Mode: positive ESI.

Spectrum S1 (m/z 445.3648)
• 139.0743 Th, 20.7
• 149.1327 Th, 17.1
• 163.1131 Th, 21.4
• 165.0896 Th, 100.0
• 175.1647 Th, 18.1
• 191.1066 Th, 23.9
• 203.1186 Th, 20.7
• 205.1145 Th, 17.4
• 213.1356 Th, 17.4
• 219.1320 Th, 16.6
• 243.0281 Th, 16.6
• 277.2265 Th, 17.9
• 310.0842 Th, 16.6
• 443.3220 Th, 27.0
Best ion formula, uncertain: C29H49O3+. A better scan would help confirm this. Much of the strong signal is not assigned to this ion. tR 734 s.

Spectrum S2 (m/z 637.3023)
• 147.1156 Th, 10.9 <C11H15+>
• 239.0455 Th, 7.1
• 327.2295 Th, 14.1
• 335.2541 Th, 18.8
• 337.0232 Th, 32.8
• 393.0828 Th, 49.5 <C15H23O8P2+>
• 394.0960 Th, 5.7
• 469.1156 Th, 8.4 <C21H27O8P2+>
• 525.1780 Th, 42.1 <C25H35O8P2+>
• 526.1793 Th, 15.3
• 581.2385 Th, 100.0 <C29H43O8P2+ (C4H8 lost)>
• 582.2431 Th, 34.4
• 583.2515 Th, 6.9
• 637.3026 Th, 39.1 <precursor>
Best ion formula, uncertain: C33H51O8P2+. tR 738 s.
Structure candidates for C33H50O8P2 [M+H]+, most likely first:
CC(C)(C)c1ccc(OP2(=O)OCC3(CO2)COP(=O)(Oc2ccc(C(C)(C)C)cc2C(C)(C)C)OC3)c(C(C)(C)C)c1: 47%
something else: 53%

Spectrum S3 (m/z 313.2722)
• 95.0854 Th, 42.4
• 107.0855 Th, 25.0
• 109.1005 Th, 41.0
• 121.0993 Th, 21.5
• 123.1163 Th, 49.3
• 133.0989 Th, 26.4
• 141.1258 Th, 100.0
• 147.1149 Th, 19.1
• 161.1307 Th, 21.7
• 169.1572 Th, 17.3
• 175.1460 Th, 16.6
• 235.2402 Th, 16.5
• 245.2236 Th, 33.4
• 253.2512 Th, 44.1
C19H37O3+; most likely C19H36O3 as [M+H]+. No structure assigned. Much of the strong signal is not assigned to this ion. tR 739 s.

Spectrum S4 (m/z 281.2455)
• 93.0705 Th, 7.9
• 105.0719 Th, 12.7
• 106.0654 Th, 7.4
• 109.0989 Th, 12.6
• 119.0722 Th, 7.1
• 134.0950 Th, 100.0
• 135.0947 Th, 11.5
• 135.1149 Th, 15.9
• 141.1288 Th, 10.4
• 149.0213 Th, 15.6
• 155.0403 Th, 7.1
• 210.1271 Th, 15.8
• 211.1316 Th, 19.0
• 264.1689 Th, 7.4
No annotation. tR 739 s.

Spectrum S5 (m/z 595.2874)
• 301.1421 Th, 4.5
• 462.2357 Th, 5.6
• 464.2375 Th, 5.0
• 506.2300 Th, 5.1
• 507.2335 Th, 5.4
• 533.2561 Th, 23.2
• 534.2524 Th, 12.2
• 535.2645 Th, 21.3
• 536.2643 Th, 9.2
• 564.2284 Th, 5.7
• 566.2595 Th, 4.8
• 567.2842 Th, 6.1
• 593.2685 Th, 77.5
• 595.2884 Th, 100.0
Best ion formula, uncertain: C32H44NaO9+. tR 743 s.

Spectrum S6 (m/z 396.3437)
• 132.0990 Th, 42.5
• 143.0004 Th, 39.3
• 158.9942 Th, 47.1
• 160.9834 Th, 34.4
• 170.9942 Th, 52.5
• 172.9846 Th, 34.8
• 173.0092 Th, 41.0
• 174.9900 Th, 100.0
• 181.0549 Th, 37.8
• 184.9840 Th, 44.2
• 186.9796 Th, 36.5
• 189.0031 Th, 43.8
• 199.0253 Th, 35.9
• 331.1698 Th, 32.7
Best ion formula, uncertain: C24H46NO3+. Much of the strong signal is not assigned to this ion. tR 753 s.

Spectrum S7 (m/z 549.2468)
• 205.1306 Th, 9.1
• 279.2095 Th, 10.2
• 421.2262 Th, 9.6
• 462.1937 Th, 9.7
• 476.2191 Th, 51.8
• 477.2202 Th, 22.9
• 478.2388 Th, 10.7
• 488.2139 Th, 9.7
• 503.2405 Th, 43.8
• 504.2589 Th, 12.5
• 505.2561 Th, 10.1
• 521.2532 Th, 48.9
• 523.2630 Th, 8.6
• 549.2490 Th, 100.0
Neutral losses: CO to 521.2532, CO2 to 505.2561, CH2O2 to 503.2405. tR 755 s.

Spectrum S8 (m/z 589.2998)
• 273.1621 Th, 3.6
• 288.1466 Th, 11.3 <C16H20N2O3+•>
• 299.1375 Th, 5.7 <C17H19N2O3+>
• 300.1435 Th, 2.7
• 301.1536 Th, 100.0 <C17H21N2O3+>
• 302.1570 Th, 22.6
• 303.1599 Th, 4.3
[M+H]+ of C33H40N4O6; a weak lead is CCC1=C(C)C(=O)NC1=Cc1[nH]c(Cc2[nH]c(CC3=NC(=O)C(C)=C3CC)c(CCC(=O)O)c2C)c(C)c1CCC(=O)O or something close to it. Class: Tetrapyrroles and derivatives. tR 802 s.
Structure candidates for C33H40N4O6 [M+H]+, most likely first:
CCC1=C(C)C(=Cc2[nH]c(Cc3[nH]c(C=C4NC(=O)C(CC)=C4C)c(C)c3CCC(=O)O)c(CCC(=O)O)c2C)NC1=O: 25%
CCC1=C(C)C(=Cc2[nH]c(Cc3[nH]c(C=C4NC(=O)C(C)=C4CC)c(C)c3CCC(=O)O)c(CCC(=O)O)c2C)NC1=O: 20%
CCC1=C(C)C(=O)N=C1Cc1[nH]c(Cc2[nH]c(CC3=NC(=O)C(C)=C3CC)c(C)c2CCC(=O)O)c(CCC(=O)O)c1C: 6%
CCC1=C(C)C(=O)NC1=Cc1[nH]c(Cc2[nH]c(CC3=NC(=O)C(C)=C3CC)c(CCC(=O)O)c2C)c(C)c1CCC(=O)O: 4%
something else: 45%

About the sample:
The study covers: Homo sapiens, Rattus norvegicus
Acquired on: maXis
Preparation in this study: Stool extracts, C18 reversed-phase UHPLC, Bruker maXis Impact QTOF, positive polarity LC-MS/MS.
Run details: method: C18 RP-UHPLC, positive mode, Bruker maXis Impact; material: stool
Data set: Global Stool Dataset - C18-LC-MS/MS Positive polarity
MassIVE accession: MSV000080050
